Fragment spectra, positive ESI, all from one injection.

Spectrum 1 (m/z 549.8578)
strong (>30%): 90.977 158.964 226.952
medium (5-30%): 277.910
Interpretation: Likely inorganic or metal-containing ion. Confidence 0.80. Elutes at 5.8 min.

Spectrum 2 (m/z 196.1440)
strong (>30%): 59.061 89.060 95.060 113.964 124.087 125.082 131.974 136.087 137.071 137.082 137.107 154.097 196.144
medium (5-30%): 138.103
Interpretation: Best ion formula, uncertain: C10H18N3O+. Confidence 0.81. Elutes at 5.8 min.

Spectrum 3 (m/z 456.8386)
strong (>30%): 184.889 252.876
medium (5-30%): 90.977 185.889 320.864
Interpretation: Likely inorganic or metal-containing ion. Confidence 0.80. Elutes at 5.8 min.

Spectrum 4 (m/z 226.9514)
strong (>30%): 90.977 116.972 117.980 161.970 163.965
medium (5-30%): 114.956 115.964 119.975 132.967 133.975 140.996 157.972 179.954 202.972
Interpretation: Likely inorganic or metal-containing ion. Confidence 0.80. Elutes at 5.9 min.

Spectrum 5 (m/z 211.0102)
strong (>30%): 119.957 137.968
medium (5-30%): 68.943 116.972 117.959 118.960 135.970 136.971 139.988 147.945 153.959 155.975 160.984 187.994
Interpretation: Likely inorganic or metal-containing ion. Confidence 0.80. Elutes at 6.0 min.

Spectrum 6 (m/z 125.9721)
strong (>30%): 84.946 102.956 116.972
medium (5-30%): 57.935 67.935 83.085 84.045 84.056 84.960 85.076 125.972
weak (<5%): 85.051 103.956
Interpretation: Likely inorganic or metal-containing ion. Confidence 0.80. Elutes at 6.0 min.

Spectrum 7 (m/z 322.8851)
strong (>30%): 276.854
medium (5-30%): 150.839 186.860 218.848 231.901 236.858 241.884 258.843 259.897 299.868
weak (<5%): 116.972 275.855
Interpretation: Likely inorganic or metal-containing ion. Confidence 0.80. Elutes at 6.0 min.

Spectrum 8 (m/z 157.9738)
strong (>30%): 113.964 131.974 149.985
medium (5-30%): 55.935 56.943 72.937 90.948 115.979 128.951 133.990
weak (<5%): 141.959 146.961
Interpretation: Likely inorganic or metal-containing ion. Confidence 0.80. Elutes at 6.3 min.

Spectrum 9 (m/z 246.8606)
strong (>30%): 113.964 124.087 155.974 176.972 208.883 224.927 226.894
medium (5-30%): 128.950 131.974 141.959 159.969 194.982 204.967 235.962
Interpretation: Likely inorganic or metal-containing ion. Confidence 0.80. Elutes at 6.4 min.

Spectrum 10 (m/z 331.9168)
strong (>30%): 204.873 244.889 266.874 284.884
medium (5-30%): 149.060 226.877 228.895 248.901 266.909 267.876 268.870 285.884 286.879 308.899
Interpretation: Likely inorganic or metal-containing ion. Confidence 0.80. Elutes at 6.5 min.

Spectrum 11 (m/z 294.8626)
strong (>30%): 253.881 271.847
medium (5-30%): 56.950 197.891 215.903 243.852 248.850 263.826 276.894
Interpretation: Likely inorganic or metal-containing ion. Confidence 0.80. Elutes at 6.7 min.

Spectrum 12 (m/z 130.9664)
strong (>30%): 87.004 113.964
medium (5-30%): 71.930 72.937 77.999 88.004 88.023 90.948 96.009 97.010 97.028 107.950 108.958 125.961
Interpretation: Reads as iron adduct ion (FeC2H5NO2+). Confidence 0.97. Elutes at 6.7 min.

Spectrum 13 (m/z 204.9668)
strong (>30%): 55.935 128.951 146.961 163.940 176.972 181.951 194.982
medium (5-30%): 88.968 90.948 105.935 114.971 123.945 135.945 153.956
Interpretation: Likely inorganic or metal-containing ion. Confidence 0.80. Elutes at 6.9 min.

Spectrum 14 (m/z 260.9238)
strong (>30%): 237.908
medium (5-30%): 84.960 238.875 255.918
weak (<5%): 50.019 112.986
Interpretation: Likely inorganic or metal-containing ion. Confidence 0.80. Elutes at 7.0 min.

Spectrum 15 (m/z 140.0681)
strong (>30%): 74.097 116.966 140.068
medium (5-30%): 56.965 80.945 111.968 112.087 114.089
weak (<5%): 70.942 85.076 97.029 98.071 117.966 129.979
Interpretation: Not annotated. Elutes at 8.4 min.

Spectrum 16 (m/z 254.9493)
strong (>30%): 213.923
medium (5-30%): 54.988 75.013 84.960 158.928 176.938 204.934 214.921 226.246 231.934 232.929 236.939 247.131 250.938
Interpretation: Likely inorganic or metal-containing ion. Confidence 0.80. Elutes at 9.4 min.

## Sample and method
Sample origin: Rattus norvegicus
Acquired on: maXis
Preparation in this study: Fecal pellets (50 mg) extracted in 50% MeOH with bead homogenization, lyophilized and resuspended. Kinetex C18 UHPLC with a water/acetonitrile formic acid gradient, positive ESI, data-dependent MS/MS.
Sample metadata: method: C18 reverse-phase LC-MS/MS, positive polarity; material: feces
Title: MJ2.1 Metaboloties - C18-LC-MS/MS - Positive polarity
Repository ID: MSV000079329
